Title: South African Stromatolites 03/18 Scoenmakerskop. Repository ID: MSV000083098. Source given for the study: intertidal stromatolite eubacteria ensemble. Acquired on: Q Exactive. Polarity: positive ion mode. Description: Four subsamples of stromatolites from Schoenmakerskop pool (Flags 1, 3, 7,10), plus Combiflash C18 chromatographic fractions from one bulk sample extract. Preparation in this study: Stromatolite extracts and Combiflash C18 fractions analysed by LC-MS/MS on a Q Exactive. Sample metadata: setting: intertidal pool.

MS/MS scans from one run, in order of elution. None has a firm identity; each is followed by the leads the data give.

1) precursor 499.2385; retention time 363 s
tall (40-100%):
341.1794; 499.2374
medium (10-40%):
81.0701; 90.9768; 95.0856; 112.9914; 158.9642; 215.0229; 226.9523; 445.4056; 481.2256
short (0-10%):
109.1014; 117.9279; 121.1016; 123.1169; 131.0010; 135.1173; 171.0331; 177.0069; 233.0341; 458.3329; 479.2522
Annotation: By mass alone: 135.1173 C10H15+, 123.1169 C9H15+, 109.1014 C8H13+, 95.0856 C7H11+, 81.0701 C6H9+.

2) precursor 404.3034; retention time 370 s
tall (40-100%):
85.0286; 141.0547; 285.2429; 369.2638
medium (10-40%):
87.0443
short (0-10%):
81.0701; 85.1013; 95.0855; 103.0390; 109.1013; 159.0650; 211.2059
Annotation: By mass alone: 141.0547 C7H9O3+, 103.0390 C4H7O3+, 95.0855 C7H11+, 87.0443 C4H7O2+, 85.1013 C6H13+, 85.0286 C4H5O2+.

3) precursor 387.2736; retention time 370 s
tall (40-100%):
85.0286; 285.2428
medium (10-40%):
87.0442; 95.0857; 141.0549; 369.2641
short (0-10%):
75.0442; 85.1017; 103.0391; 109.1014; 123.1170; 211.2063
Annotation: Tentative composition C21H39O6+.
Fragment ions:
  m/z 369.2641 C21H37O5+
  m/z 285.2428 C17H33O3+
  m/z 211.2063 C14H27O+
  m/z 141.0549 C7H9O3+
  m/z 123.1170 C9H15+
  m/z 109.1014 C8H13+
  m/z 103.0391 C4H7O3+
  m/z 95.0857 C7H11+
  m/z 87.0442 C4H7O2+
  m/z 85.1017 C6H13+
  m/z 85.0286 C4H5O2+
  m/z 75.0442 C3H7O2+

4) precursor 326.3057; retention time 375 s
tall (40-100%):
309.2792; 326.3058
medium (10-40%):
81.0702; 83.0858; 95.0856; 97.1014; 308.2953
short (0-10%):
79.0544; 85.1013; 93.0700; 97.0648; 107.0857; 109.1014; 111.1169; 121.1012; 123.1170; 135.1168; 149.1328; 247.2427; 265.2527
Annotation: A weak lead: NAE 18:1, C20H39NO2, [M+H]+.
Fragment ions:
  m/z 326.3058 precursor
  m/z 309.2792 C20H37O2+
  m/z 308.2953 C20H38NO+
  m/z 265.2527 C18H33O+
  m/z 247.2427 C18H31+
  m/z 149.1328 C11H17+
  m/z 135.1168 C10H15+
  m/z 123.1170 C9H15+
  m/z 121.1012 C9H13+
  m/z 111.1169 C8H15+
  m/z 109.1014 C8H13+
  m/z 107.0857 C8H11+
  m/z 97.1014 C7H13+
  m/z 97.0648 C6H9O+
  m/z 95.0856 C7H11+
  m/z 93.0700 C7H9+
  m/z 85.1013 C6H13+
  m/z 83.0858 C6H11+
  m/z 81.0702 C6H9+
  m/z 79.0544 C6H7+

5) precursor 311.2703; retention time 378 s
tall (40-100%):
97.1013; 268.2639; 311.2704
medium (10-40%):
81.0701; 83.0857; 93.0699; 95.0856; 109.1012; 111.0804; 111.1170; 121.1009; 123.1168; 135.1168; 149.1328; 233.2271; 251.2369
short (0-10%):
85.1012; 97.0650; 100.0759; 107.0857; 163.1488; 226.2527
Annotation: Tentative composition C18H35N2O2+.
Fragment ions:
  m/z 311.2704 precursor
  m/z 268.2639 C17H34NO+
  m/z 251.2369 C17H31O+
  m/z 233.2271 C17H29+
  m/z 226.2527 C15H32N+
  m/z 163.1488 C12H19+
  m/z 149.1328 C11H17+
  m/z 135.1168 C10H15+
  m/z 123.1168 C9H15+
  m/z 121.1009 C9H13+
  m/z 111.1170 C8H15+
  m/z 111.0804 C7H11O+
  m/z 109.1012 C8H13+
  m/z 107.0857 C8H11+
  m/z 100.0759 C5H10NO+
  m/z 97.1013 C7H13+
  m/z 97.0650 C6H9O+
  m/z 95.0856 C7H11+
  m/z 93.0699 C7H9+
  m/z 85.1012 C6H13+
  m/z 83.0857 C6H11+
  m/z 81.0701 C6H9+

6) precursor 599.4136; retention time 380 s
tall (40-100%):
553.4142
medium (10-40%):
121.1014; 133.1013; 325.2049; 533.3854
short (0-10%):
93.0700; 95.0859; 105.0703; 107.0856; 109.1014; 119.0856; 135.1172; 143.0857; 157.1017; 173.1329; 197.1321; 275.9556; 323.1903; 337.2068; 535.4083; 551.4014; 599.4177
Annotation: By mass alone: 173.1329 C13H17+, 157.1017 C12H13+, 133.1013 C10H13+, 121.1014 C9H13+, 119.0856 C9H11+, 109.1014 C8H13+, 107.0856 C8H11+, 105.0703 C8H9+, 93.0700 C7H9+.

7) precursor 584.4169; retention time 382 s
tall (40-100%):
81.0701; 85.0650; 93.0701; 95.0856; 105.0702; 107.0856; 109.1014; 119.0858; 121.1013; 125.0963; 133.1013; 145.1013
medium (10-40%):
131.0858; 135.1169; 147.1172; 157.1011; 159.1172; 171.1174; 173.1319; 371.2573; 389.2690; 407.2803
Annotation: Ranked ion formulas (unconfirmed): C32H58NO8+, score 0.77. Assuming C32H58NO8+: fragment formulas: 407.2803 C24H39O5+, 173.1319 C13H17+, 171.1174 C13H15+, 159.1172 C12H15+, 157.1011 C12H13+, 147.1172 C11H15+, 145.1013 C11H13+, 135.1169 C10H15+, 133.1013 C10H13+, 131.0858 C10H11+, 125.0963 C8H13O+, 121.1013 C9H13+, 119.0858 C9H11+, 109.1014 C8H13+, 107.0856 C8H11+, 105.0702 C8H9+, 95.0856 C7H11+, 93.0701 C7H9+, 85.0650 C5H9O+, 81.0701 C6H9+.

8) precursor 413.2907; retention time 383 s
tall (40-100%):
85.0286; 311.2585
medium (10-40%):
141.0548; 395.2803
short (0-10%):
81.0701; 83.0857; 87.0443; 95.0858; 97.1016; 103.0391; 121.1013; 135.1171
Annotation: Tentative composition C23H41O6+.
Fragment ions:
  m/z 395.2803 C23H39O5+
  m/z 311.2585 C19H35O3+
  m/z 141.0548 C7H9O3+
  m/z 135.1171 C10H15+
  m/z 121.1013 C9H13+
  m/z 103.0391 C4H7O3+
  m/z 97.1016 C7H13+
  m/z 95.0858 C7H11+
  m/z 87.0443 C4H7O2+
  m/z 85.0286 C4H5O2+
  m/z 83.0857 C6H11+
  m/z 81.0701 C6H9+

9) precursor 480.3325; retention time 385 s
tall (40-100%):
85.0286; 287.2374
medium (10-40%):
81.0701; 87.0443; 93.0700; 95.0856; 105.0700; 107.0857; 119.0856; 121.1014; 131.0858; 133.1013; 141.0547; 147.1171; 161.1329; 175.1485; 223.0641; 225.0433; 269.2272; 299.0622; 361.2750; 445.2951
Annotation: Ion C27H46NO6+, likely [M+NH4]+ of C27H42O6; structure open.
Fragment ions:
  m/z 445.2951 C27H41O5+
  m/z 361.2750 C23H37O3+
  m/z 287.2374 C20H31O+
  m/z 269.2272 C20H29+
  m/z 175.1485 C13H19+
  m/z 161.1329 C12H17+
  m/z 147.1171 C11H15+
  m/z 141.0547 C7H9O3+
  m/z 133.1013 C10H13+
  m/z 131.0858 C10H11+
  m/z 121.1014 C9H13+
  m/z 119.0856 C9H11+
  m/z 107.0857 C8H11+
  m/z 105.0700 C8H9+
  m/z 95.0856 C7H11+
  m/z 93.0700 C7H9+
  m/z 87.0443 C4H7O2+
  m/z 85.0286 C4H5O2+
  m/z 81.0701 C6H9+
Candidates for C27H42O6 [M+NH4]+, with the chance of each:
  18% C=C(COCC(O)COC(=O)CCCC=CCC=CCC=CCC=CCCCCC)C(=O)O
  82% none of these

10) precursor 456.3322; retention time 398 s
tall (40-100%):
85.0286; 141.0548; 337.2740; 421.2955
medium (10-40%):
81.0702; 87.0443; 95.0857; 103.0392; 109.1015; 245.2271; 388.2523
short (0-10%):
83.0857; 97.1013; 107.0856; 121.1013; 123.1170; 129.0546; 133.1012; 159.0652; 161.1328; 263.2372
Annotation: Tentative composition C25H46NO6+.
Fragment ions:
  m/z 421.2955 C25H41O5+
  m/z 337.2740 C21H37O3+
  m/z 263.2372 C18H31O+
  m/z 245.2271 C18H29+
  m/z 161.1328 C12H17+
  m/z 159.0652 C7H11O4+
  m/z 141.0548 C7H9O3+
  m/z 133.1012 C10H13+
  m/z 129.0546 C6H9O3+
  m/z 123.1170 C9H15+
  m/z 121.1013 C9H13+
  m/z 109.1015 C8H13+
  m/z 107.0856 C8H11+
  m/z 103.0392 C4H7O3+
  m/z 97.1013 C7H13+
  m/z 95.0857 C7H11+
  m/z 87.0443 C4H7O2+
  m/z 85.0286 C4H5O2+
  m/z 83.0857 C6H11+
  m/z 81.0702 C6H9+

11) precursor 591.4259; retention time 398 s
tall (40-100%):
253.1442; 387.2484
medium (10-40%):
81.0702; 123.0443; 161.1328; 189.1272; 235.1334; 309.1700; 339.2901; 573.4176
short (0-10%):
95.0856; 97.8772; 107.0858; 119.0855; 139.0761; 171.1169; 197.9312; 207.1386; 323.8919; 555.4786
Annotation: Ion C35H59O7+, likely [M+H]+ of C35H58O7; structure open.
Fragment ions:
  m/z 573.4176 C35H57O6+
  m/z 339.2901 C21H39O3+
  m/z 309.1700 C17H25O5+
  m/z 253.1442 C14H21O4+
  m/z 235.1334 C14H19O3+
  m/z 207.1386 C13H19O2+
  m/z 189.1272 C13H17O+
  m/z 171.1169 C13H15+
  m/z 161.1328 C12H17+
  m/z 139.0761 C8H11O2+
  m/z 123.0443 C7H7O2+
  m/z 119.0855 C9H11+
  m/z 107.0858 C8H11+
  m/z 95.0856 C7H11+
  m/z 81.0702 C6H9+

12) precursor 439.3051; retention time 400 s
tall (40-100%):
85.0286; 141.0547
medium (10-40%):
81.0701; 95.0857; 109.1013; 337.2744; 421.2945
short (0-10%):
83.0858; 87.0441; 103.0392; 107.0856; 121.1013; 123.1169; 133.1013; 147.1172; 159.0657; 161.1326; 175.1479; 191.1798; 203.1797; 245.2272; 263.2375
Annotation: Tentative composition C25H43O6+.
Fragment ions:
  m/z 421.2945 C25H41O5+
  m/z 337.2744 C21H37O3+
  m/z 263.2375 C18H31O+
  m/z 245.2272 C18H29+
  m/z 203.1797 C15H23+
  m/z 191.1798 C14H23+
  m/z 175.1479 C13H19+
  m/z 161.1326 C12H17+
  m/z 159.0657 C7H11O4+
  m/z 147.1172 C11H15+
  m/z 141.0547 C7H9O3+
  m/z 133.1013 C10H13+
  m/z 123.1169 C9H15+
  m/z 121.1013 C9H13+
  m/z 109.1013 C8H13+
  m/z 107.0856 C8H11+
  m/z 103.0392 C4H7O3+
  m/z 95.0857 C7H11+
  m/z 87.0441 C4H7O2+
  m/z 85.0286 C4H5O2+
  m/z 83.0858 C6H11+
  m/z 81.0701 C6H9+

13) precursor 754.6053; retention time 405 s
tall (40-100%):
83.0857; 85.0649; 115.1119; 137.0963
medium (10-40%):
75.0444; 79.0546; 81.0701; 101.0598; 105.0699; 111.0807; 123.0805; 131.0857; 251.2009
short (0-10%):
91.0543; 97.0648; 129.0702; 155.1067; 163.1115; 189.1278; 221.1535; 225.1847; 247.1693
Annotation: Ranked ion formulas (unconfirmed): C40H84NO11+, score 0.77. Assuming C40H84NO11+: fragments: 251.2009 C16H27O2+, 247.1693 C16H23O2+, 225.1847 C14H25O2+, 221.1535 C14H21O2+, 189.1278 C13H17O+, 163.1115 C11H15O+, 155.1067 C9H15O2+, 137.0963 C9H13O+, 131.0857 C10H11+, 129.0702 C10H9+, 123.0805 C8H11O+, 115.1119 C7H15O+, 111.0807 C7H11O+, 105.0699 C8H9+, 101.0598 C5H9O2+, 97.0648 C6H9O+, 91.0543 C7H7+, 85.0649 C5H9O+, 83.0857 C6H11+, 81.0701 C6H9+, 79.0546 C6H7+, 75.0444 C3H7O2+.

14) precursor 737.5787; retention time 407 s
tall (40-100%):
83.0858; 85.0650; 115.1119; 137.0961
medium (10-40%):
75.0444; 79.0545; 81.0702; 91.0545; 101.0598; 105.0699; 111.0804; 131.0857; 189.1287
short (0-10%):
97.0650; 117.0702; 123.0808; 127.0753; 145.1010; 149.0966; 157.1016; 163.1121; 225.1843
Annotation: Ranked ion formulas (unconfirmed): C40H81O11+, score 0.83. If right, neutral C40H80O11, [M+H]+. Assuming C40H81O11+: main product ions: 225.1843 C14H25O2+, 163.1121 C11H15O+, 157.1016 C12H13+, 149.0966 C10H13O+, 145.1010 C11H13+, 137.0961 C9H13O+, 131.0857 C10H11+, 127.0753 C7H11O2+, 123.0808 C8H11O+, 117.0702 C9H9+, 115.1119 C7H15O+, 111.0804 C7H11O+, 105.0699 C8H9+, 101.0598 C5H9O2+, 97.0650 C6H9O+, 91.0545 C7H7+, 85.0650 C5H9O+, 83.0858 C6H11+, 81.0702 C6H9+, 79.0545 C6H7+, 75.0444 C3H7O2+.

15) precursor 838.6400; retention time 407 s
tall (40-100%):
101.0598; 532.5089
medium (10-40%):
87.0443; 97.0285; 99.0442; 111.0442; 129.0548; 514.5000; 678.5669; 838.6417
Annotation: By mass alone: 129.0548 C6H9O3+, 111.0442 C6H7O2+, 101.0598 C5H9O2+, 99.0442 C5H7O2+, 97.0285 C5H5O2+, 87.0443 C4H7O2+.

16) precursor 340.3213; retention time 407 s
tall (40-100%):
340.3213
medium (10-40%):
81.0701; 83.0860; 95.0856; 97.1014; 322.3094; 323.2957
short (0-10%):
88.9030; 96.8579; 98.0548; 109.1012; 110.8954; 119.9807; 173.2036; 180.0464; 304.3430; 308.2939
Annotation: Probably NAE 19:1, C21H41NO2, as [M+H]+.
Fragment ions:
  m/z 340.3213 precursor
  m/z 323.2957 C21H39O2+
  m/z 322.3094 C21H40NO+
  m/z 308.2939 C20H38NO+
  m/z 109.1012 C8H13+
  m/z 97.1014 C7H13+
  m/z 95.0856 C7H11+
  m/z 83.0860 C6H11+
  m/z 81.0701 C6H9+

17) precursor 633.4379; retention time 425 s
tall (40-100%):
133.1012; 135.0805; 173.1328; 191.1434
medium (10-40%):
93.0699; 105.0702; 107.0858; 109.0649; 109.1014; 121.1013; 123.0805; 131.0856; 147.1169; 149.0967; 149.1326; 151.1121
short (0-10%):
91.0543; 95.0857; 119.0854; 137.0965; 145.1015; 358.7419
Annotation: Ranked ion formulas (unconfirmed): C37H61O8+, score 0.57. If right, neutral C37H60O8, [M+H]+. Assuming C37H61O8+: fragment formulas: 191.1434 C13H19O+, 173.1328 C13H17+, 151.1121 C10H15O+, 149.1326 C11H17+, 149.0967 C10H13O+, 147.1169 C11H15+, 145.1015 C11H13+, 137.0965 C9H13O+, 135.0805 C9H11O+, 133.1012 C10H13+, 131.0856 C10H11+, 123.0805 C8H11O+, 121.1013 C9H13+, 119.0854 C9H11+, 109.1014 C8H13+, 109.0649 C7H9O+, 107.0858 C8H11+, 105.0702 C8H9+, 95.0857 C7H11+, 93.0699 C7H9+, 91.0543 C7H7+.

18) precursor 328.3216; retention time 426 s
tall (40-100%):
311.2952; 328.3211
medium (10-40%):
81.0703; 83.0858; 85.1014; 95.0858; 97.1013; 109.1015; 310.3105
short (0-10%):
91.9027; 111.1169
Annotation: Likely NAE 18:0, CCCCCCCCCCCCCCCCCC(=O)NCCO or a close isomer (C20H41NO2, [M+H]+). Class: Organonitrogen compounds.
Fragment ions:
  m/z 328.3211 precursor
  m/z 311.2952 C20H39O2+
  m/z 310.3105 C20H40NO+
  m/z 111.1169 C8H15+
  m/z 109.1015 C8H13+
  m/z 97.1013 C7H13+
  m/z 95.0858 C7H11+
  m/z 85.1014 C6H13+
  m/z 83.0858 C6H11+
  m/z 81.0703 C6H9+
Candidates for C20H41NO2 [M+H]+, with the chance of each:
  82% NAE 18:0, CCCCCCCCCCCCCCCCCC(=O)NCCO
  18% none of these

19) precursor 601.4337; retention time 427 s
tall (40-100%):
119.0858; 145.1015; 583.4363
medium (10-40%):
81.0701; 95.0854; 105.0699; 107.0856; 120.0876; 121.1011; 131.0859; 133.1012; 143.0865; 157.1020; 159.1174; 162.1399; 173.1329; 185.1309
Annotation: By mass alone: 173.1329 C13H17+, 159.1174 C12H15+, 157.1020 C12H13+, 145.1015 C11H13+, 133.1012 C10H13+, 131.0859 C10H11+, 121.1011 C9H13+, 119.0858 C9H11+, 107.0856 C8H11+, 105.0699 C8H9+, 95.0854 C7H11+, 81.0701 C6H9+.

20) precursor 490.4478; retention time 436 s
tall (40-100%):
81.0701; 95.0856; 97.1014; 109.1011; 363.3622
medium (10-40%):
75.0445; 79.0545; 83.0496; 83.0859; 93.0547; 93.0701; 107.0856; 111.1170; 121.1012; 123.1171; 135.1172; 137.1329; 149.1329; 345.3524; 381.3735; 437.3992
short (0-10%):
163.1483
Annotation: A weak lead: MG 25:0;O, C28H56O5, [M+NH4]+.
Fragment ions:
  m/z 437.3992 C28H53O3+
  m/z 381.3735 C25H49O2+
  m/z 363.3622 C25H47O+
  m/z 345.3524 C25H45+
  m/z 163.1483 C12H19+
  m/z 149.1329 C11H17+
  m/z 137.1329 C10H17+
  m/z 135.1172 C10H15+
  m/z 123.1171 C9H15+
  m/z 121.1012 C9H13+
  m/z 111.1170 C8H15+
  m/z 109.1011 C8H13+
  m/z 107.0856 C8H11+
  m/z 97.1014 C7H13+
  m/z 95.0856 C7H11+
  m/z 93.0701 C7H9+
  m/z 93.0547 C3H9O3+
  m/z 83.0859 C6H11+
  m/z 83.0496 C5H7O+
  m/z 81.0701 C6H9+
  m/z 79.0545 C6H7+
  m/z 75.0445 C3H7O2+

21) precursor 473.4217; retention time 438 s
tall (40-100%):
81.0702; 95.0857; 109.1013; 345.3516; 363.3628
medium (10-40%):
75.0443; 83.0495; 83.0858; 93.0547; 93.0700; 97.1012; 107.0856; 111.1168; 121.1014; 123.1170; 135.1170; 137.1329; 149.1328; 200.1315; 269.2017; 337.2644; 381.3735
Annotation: A weak lead: MG 25:0;O, C28H56O5, [M+H]+.
Fragment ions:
  m/z 381.3735 C25H49O2+
  m/z 363.3628 C25H47O+
  m/z 345.3516 C25H45+
  m/z 149.1328 C11H17+
  m/z 137.1329 C10H17+
  m/z 135.1170 C10H15+
  m/z 123.1170 C9H15+
  m/z 121.1014 C9H13+
  m/z 111.1168 C8H15+
  m/z 109.1013 C8H13+
  m/z 107.0856 C8H11+
  m/z 97.1012 C7H13+
  m/z 95.0857 C7H11+
  m/z 93.0700 C7H9+
  m/z 93.0547 C3H9O3+
  m/z 83.0858 C6H11+
  m/z 83.0495 C5H7O+
  m/z 81.0702 C6H9+
  m/z 75.0443 C3H7O2+

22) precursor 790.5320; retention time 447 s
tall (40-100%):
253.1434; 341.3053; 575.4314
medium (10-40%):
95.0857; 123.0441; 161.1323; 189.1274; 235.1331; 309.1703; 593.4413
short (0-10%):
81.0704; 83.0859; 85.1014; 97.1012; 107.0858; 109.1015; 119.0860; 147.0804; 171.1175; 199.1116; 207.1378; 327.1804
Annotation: By mass alone: 161.1323 C12H17+, 123.0441 C7H7O2+, 109.1015 C8H13+, 95.0857 C7H11+, 85.1014 C6H13+, 81.0704 C6H9+.
